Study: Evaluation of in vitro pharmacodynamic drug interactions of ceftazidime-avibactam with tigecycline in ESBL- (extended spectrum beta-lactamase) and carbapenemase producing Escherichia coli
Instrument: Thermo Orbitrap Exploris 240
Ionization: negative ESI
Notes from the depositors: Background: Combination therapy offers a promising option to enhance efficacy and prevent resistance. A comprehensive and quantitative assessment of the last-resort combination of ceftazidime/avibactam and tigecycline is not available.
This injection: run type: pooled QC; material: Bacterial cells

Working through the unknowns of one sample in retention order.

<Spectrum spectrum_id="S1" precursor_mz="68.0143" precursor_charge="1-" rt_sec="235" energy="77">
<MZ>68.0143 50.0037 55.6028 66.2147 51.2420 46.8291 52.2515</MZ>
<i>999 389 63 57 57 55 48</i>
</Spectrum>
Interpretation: Likely formula C3H3NO ([M-H]-, ion C3H2NO-). This scan alone may not settle the call.
Chance of each structure for C3H3NO [M-H]-: Propiolamide, C#CC(N)=O: 0.07 | 2-aminocycloprop-2-en-1-one, Nc1cc1=O: 0.07 | 3-iminoprop-2-enal, N=C=CC=O: 0.05 | other: 0.81
Annotated peaks: 68.0143 precursor | 50.0037 C3N- (loss of H2O)

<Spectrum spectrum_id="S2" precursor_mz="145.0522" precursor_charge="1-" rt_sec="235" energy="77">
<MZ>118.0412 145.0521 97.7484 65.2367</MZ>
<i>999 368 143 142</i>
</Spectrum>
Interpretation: The ion is C7H5N4-. This scan alone may not settle the call.
Annotated peaks: 145.0521 precursor | 118.0412 C6H4N3- (loss of HCN)

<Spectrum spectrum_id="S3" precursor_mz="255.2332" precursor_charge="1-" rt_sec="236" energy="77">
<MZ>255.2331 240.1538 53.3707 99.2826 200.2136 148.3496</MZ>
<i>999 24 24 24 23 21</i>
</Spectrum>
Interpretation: The ion is C16H31O2-. This scan alone may not settle the call.

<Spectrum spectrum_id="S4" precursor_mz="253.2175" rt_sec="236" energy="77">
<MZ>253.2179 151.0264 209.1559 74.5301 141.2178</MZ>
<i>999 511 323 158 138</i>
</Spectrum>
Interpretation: The ion is C16H29O2-. This scan alone may not settle the call.

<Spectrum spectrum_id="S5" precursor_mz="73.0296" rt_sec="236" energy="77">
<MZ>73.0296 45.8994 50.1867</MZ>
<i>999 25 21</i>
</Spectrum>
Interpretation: Ion formula probably C3H5O2-. This scan alone may not settle the call.

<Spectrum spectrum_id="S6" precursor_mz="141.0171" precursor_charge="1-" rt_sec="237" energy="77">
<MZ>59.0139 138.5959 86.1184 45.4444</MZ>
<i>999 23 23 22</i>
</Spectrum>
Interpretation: Likely salt cluster ion: C4H6O4Na-. This scan alone may not settle the call.

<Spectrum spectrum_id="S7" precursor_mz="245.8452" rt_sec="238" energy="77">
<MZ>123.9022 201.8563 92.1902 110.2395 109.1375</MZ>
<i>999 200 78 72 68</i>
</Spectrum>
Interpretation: Reads as inorganic or metal-containing ion. This scan alone may not settle the call.

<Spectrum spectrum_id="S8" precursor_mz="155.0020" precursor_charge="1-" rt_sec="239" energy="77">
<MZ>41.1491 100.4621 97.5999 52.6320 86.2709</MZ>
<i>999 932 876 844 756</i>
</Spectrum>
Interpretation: Ion formula probably C3H7O5S-. This scan alone may not settle the call. Some main peaks are unassigned, so the spectrum may be mixed.

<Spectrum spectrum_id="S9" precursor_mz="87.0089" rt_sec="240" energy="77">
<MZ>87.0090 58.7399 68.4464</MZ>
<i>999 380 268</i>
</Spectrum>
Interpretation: The ion is C3H3O3-. This scan alone may not settle the call.

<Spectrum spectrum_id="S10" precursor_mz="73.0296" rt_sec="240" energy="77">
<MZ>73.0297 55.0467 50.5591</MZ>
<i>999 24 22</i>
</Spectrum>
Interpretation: Ion formula probably C3H5O2-. This scan alone may not settle the call.

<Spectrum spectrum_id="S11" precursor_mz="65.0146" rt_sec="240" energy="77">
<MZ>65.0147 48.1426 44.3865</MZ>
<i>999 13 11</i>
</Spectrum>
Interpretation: Ion formula probably C3HN2-. This scan alone may not settle the call.

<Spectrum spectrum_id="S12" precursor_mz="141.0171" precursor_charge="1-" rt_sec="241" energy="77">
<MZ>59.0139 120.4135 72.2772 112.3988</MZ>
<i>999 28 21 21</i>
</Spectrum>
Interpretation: Likely salt cluster ion: C4H6O4Na-. This scan alone may not settle the call.

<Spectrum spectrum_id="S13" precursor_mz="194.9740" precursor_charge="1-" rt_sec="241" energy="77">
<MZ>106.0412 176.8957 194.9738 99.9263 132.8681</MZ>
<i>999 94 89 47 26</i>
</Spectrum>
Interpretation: Reads as inorganic or metal-containing ion. This scan alone may not settle the call.

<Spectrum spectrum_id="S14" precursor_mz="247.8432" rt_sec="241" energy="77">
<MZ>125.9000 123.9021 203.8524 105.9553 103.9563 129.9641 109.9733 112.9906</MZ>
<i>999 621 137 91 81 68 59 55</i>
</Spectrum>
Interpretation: Reads as inorganic or metal-containing ion.

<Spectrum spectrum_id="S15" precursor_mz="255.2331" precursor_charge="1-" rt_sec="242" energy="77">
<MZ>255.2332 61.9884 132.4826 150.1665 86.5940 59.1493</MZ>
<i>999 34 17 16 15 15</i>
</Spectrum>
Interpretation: The ion is C16H31O2-. This scan alone may not settle the call.

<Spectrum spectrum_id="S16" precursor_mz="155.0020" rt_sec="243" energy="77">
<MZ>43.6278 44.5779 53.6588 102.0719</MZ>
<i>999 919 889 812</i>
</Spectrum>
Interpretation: Ion formula probably C3H7O5S-. This scan alone may not settle the call. Some main peaks are unassigned, so the spectrum may be mixed.

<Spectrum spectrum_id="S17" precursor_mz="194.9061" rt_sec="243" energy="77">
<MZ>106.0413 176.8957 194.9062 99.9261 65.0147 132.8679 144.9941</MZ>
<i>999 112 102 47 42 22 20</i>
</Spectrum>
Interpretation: Reads as inorganic or metal-containing ion. The spectrum may be mixed.

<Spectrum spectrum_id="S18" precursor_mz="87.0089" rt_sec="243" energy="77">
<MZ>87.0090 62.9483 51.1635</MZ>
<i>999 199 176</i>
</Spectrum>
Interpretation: The ion is C3H3O3-. This scan alone may not settle the call.

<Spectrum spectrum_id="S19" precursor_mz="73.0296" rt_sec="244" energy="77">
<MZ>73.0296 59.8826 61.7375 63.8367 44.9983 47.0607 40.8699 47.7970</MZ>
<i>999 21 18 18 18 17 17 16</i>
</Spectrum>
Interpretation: The ion is C3H5O2-. This scan alone may not settle the call.

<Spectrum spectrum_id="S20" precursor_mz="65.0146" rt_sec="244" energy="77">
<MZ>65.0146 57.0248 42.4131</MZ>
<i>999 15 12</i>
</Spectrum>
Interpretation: Ion formula probably C3HN2-. This scan alone may not settle the call.

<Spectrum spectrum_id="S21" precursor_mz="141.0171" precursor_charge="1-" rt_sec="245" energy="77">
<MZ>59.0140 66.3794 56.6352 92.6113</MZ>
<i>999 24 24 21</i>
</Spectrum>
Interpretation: Ion formula probably C4H6NaO4-. Another ion of the same compound would help confirm this.
Annotated peaks: 59.0140 C2H3O2- (loss of C2H3NaO2)

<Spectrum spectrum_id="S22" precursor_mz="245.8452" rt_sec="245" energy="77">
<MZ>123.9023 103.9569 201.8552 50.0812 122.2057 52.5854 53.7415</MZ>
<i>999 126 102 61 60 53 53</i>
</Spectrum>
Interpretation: Reads as inorganic or metal-containing ion.

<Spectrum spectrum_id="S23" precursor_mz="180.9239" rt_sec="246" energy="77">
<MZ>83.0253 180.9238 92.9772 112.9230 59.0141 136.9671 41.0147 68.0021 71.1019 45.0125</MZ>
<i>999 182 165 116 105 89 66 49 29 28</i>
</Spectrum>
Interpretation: Not annotated.

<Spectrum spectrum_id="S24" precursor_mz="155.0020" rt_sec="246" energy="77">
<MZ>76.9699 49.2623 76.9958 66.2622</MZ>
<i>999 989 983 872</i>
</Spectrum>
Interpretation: Ion formula probably C3H7O5S-. This scan alone may not settle the call.

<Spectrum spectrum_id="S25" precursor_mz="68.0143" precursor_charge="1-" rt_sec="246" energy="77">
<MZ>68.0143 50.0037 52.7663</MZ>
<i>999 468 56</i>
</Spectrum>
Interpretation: Likely formula C3H3NO ([M-H]-, ion C3H2NO-). This scan alone may not settle the call.
Chance of each structure for C3H3NO [M-H]-: 2-aminocycloprop-2-en-1-one, Nc1cc1=O: 0.24 | Propiolamide, C#CC(N)=O: 0.07 | 1-azabicyclo[1.1.0]butan-2-one, O=C1C2CN12: 0.04 | other: 0.65
Annotated peaks: 68.0143 precursor | 50.0037 C3N- (loss of H2O)
